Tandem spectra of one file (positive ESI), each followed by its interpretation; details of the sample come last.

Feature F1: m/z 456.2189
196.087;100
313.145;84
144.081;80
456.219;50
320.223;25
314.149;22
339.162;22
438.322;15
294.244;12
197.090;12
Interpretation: Formula: undetermined. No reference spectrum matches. Retention 5.6 min.

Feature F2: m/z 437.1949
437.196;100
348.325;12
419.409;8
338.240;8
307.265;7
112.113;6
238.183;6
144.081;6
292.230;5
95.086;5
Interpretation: Ion formula probably C24H30NaO6+. Another ion of the same compound would help confirm this. Retention 6.4 min.

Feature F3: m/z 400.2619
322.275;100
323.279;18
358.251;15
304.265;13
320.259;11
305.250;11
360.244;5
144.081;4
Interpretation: Neutral losses: C2H2O to 358.251. Tentative formulas, best first: C21H39NO4P+ (61% of fragment height). If C21H39NO4P+: fragment formulas: 358.251 C19H37NO3P+, 304.265 C20H34NO+. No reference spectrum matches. Retention 6.6 min.

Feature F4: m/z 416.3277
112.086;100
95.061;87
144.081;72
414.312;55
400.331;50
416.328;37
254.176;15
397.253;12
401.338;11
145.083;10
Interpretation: C25H42N3O2+; most likely C25H41N3O2 as [M+H]+. No structure assigned. Estimated probability 0.79. Retention 6.1 min.
Peak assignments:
- m/z 416.328 precursor
- m/z 112.086 C5H10N3+
- m/z 95.061 C5H7N2+

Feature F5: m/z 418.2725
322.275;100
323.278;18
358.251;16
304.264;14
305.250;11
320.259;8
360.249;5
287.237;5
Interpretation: Ion formula probably C23H41KNO3+. Another ion of the same compound would help confirm this. Estimated probability 0.54. Retention 6.6 min.
Peak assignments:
- m/z 358.251 C21H37KNO+
- m/z 322.275 C20H36NO2+
- m/z 320.259 C20H34NO2+
- m/z 304.264 C20H34NO+
- m/z 287.237 C20H31O+

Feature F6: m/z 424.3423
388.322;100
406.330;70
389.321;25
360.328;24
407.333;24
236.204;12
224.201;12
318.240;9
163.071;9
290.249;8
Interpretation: Ion formula probably C25H46NO4+. Retention 7.3 min.

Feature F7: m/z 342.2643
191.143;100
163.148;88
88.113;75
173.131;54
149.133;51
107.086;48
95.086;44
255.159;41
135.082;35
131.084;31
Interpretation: The ion is C19H36NO4+. Estimated probability 0.92. Retention 5.9 min.
Peak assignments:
- m/z 255.159 C14H23O4+
- m/z 163.148 C12H19+
- m/z 149.133 C11H17+
- m/z 107.086 C8H11+
- m/z 95.086 C7H11+
- m/z 88.113 C5H14N+

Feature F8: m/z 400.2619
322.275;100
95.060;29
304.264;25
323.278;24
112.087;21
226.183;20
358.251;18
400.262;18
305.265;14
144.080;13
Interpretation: Neutral losses: C2H2O to 358.251. Tentative formulas, best first: C21H39NO4P+ (45% of fragment height). If C21H39NO4P+: fragment formulas: 358.251 C19H37NO3P+, 304.264 C20H34NO+. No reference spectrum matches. Retention 7.3 min.

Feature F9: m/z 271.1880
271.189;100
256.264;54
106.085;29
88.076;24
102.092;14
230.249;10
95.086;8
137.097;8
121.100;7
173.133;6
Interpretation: Formula: undetermined. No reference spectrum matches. Retention 5.6 min.

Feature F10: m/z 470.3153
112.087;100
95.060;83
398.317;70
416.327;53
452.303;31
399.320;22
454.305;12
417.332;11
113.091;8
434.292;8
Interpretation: By mass alone: 112.087 C5H10N3+, 95.060 C5H7N2+. Tentative formulas, best first: C25H45ClN3O3+ (56% of fragment height). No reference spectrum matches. Retention 5.3 min.

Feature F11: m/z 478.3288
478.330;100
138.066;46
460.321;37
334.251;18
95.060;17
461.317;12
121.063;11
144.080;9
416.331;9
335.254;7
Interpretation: By mass alone: 138.066 C6H8N3O+. Formula: undetermined. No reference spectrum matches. Retention 5.5 min.

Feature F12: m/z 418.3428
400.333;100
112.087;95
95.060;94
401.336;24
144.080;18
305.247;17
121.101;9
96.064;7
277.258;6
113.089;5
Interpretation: Ion formula probably C25H44N3O2+. Estimated probability 0.67. Retention 6.0 min.
Peak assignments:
- m/z 400.333 C25H42N3O+
- m/z 305.247 C20H33O2+
- m/z 121.101 C9H13+
- m/z 112.087 C5H10N3+
- m/z 95.060 C5H7N2+

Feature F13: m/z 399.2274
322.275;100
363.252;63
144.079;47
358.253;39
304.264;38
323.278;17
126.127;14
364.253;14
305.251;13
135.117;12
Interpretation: By mass alone: 135.117 C10H15+, 126.127 C8H16N+. Formula: undetermined. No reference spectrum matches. Retention 6.7 min.

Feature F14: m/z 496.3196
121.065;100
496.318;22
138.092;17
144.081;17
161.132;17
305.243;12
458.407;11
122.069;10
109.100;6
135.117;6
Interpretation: By mass alone: 161.132 C12H17+, 135.117 C10H15+, 121.065 C8H9O+. Formula: undetermined. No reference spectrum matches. Retention 6.0 min.

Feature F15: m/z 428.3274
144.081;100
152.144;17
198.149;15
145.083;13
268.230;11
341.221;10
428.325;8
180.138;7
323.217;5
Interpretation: Ion formula probably C26H42N3O2+. Another ion of the same compound would help confirm this. Estimated probability 0.88. Retention 6.7 min.
Peak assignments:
- m/z 428.325 precursor
- m/z 198.149 C11H20NO2+
- m/z 180.138 C11H18NO+
- m/z 152.144 C10H18N+

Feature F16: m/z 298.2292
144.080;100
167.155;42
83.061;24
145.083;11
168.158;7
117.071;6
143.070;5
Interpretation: By mass alone: 167.155 C10H19N2+, 83.061 C4H7N2+. Formula: undetermined. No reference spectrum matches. Retention 7.2 min.

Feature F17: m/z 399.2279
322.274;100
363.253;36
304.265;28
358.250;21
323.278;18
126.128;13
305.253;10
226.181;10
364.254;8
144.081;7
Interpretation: By mass alone: 126.128 C8H16N+. Formula: undetermined. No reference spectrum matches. Retention 7.3 min.

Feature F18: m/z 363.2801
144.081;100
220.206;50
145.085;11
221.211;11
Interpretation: Tentative formulas, best first: C25H35N2+ (62% of fragment height). Top candidate: [M+H]+ of C25H34N2. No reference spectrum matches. Retention 6.2 min.

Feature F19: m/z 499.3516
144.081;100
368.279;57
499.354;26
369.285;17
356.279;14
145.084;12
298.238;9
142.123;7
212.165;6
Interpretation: By mass alone: 142.123 C8H16NO+. Tentative formulas, best first: C23H52N2O7P+ (55% of fragment height); C28H48N2NaO4+ (71% of fragment height). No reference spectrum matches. Retention 5.5 min.

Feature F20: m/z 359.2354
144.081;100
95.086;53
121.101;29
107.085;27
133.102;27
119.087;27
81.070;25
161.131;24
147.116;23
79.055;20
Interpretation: By mass alone: 147.116 C11H15+, 121.101 C9H13+, 81.070 C6H9+, 79.055 C6H7+. Formula: undetermined. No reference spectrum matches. Retention 6.7 min.

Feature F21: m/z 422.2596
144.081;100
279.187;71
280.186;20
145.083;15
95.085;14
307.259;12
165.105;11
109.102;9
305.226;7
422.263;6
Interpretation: Ion formula probably C29H32N3+. Retention 6.2 min.

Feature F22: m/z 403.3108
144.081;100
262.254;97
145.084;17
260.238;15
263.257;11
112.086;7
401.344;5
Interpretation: Ion formula probably C28H39N2+. Likely class: Indoles and derivatives. Estimated probability 0.70. Retention 6.9 min.
Peak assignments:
- m/z 262.254 C18H32N+
- m/z 260.238 C18H30N+

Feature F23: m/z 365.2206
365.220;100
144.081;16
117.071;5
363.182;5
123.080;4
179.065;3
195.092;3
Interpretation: By mass alone: 123.080 C8H11O+. Formula: undetermined. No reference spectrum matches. Retention 6.4 min.

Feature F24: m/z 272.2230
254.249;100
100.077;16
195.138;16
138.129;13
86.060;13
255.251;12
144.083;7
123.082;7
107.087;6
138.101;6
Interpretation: By mass alone: 86.060 C4H8NO+. Formula: undetermined. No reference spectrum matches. Retention 5.7 min.

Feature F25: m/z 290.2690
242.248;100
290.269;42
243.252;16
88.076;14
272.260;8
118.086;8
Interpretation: C16H36NO3+; most likely C16H35NO3 as [M+H]+. No structure assigned. Estimated probability 0.81. Retention 5.6 min.
Candidates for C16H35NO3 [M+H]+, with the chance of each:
- N,N-bis(2-hydroxyethyl)dodecan-1-amine oxide, CCCCCCCCCCCC[N+]([O-])(CCO)CCO, p=46%
- something else, p=54%
Peak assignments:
- m/z 290.269 precursor
- m/z 272.260 C16H34NO2+
- m/z 242.248 C15H32NO+
- m/z 118.086 C5H12NO2+
- m/z 88.076 C4H10NO+

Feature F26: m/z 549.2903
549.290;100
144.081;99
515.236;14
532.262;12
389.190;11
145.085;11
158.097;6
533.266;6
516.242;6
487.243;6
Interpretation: Neutral losses: NH3 to 532.262. By mass alone: 158.097 C11H12N+. Tentative formulas, best first: C25H42N4NaO8+ (66% of fragment height). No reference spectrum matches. Retention 5.2 min.

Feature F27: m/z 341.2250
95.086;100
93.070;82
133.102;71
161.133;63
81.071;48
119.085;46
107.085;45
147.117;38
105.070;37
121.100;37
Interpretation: By mass alone: 161.133 C12H17+, 147.117 C11H15+, 107.085 C8H11+, 105.070 C8H9+, 95.086 C7H11+, 93.070 C7H9+. Formula: undetermined. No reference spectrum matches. Retention 6.7 min.

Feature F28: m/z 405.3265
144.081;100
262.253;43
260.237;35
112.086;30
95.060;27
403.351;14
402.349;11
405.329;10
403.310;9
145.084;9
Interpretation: Ion formula probably C28H41N2+. Estimated probability 0.62. Retention 6.9 min.
Peak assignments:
- m/z 405.329 precursor
- m/z 262.253 C18H32N+
- m/z 260.237 C18H30N+
- m/z 95.060 C5H7N2+

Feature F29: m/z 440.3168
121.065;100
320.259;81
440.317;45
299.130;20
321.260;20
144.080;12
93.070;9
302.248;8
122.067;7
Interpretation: Ion formula probably C28H42NO3+. Estimated probability 0.84. Retention 5.6 min.
Peak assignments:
- m/z 440.317 precursor
- m/z 320.259 C20H34NO2+
- m/z 302.248 C20H32NO+
- m/z 121.065 C8H9O+
- m/z 93.070 C7H9+

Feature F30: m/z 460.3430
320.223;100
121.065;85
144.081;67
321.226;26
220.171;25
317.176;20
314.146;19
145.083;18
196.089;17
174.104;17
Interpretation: Ion formula probably C28H46NO4+. Estimated probability 0.63. Retention 5.6 min.
Peak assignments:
- m/z 320.223 C19H30NO3+
- m/z 196.089 C14H12O+•
- m/z 174.104 C12H14O+•
- m/z 121.065 C8H9O+

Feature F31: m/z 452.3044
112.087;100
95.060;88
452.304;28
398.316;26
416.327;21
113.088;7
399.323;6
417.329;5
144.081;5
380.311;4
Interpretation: Neutral losses: HCl to 416.327. By mass alone: 112.087 C5H10N3+, 95.060 C5H7N2+. Tentative formulas, best first: C24H43N3O3P+ (55% of fragment height). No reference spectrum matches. Retention 6.5 min.

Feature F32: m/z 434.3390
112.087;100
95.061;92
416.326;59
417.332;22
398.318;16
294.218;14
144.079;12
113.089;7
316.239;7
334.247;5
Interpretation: C25H44N3O3+; most likely C25H43N3O3 as [M+H]+. No structure assigned. Estimated probability 0.82. Retention 5.5 min.
Peak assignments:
- m/z 398.318 C25H40N3O+
- m/z 316.239 C19H30N3O+
- m/z 294.218 C16H28N3O2+
- m/z 112.087 C5H10N3+
- m/z 95.061 C5H7N2+

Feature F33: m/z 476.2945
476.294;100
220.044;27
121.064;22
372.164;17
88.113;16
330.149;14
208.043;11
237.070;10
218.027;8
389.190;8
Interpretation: By mass alone: 121.064 C8H9O+, 88.113 C5H14N+. Formula: undetermined. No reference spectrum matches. Retention 5.0 min.

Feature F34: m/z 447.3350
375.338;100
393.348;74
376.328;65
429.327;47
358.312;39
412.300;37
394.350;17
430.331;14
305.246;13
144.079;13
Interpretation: Formula: undetermined. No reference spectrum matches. Retention 5.3 min.

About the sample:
MS platform: maXis
Preparation in this study: Fatty acids chemically coupled to amines; crude mixtures analysed by LC-MS/MS on a Bruker maXis Q-ToF in positive mode, Kinetex polar C18 column, water/acetonitrile with 0.1% formic acid gradient.
Material: synthetic N-acyl amide mixture from C20:2 fatty acid
Method: LC-MS/MS positive mode, maXis Q-ToF
Run type: standard
Data set: Synthetic mixtures of acyl amides
